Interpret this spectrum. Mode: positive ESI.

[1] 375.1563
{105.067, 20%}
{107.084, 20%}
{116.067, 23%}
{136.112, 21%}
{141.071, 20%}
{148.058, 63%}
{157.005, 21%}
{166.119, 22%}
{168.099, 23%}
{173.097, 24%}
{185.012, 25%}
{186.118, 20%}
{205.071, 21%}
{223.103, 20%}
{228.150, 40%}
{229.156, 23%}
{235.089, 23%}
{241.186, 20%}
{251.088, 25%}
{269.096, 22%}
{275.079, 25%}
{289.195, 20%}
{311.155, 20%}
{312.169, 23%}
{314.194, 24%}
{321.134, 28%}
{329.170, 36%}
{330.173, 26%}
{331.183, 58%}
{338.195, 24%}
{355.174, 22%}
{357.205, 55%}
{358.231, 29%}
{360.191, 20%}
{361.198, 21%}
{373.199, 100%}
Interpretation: Best ion formula, uncertain: C24H23O4+. Possibly formed in the source. Much of the strong signal is not assigned to this ion. Elutes at 190 s.

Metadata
Organism or sample type: Cyanobacteria
MS platform: maXis
Preparation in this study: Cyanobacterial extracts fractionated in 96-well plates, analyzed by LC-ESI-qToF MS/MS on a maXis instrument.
Sample metadata: method: LC-ESI-qToF MS/MS, maXis
Title: Cyanobacteria
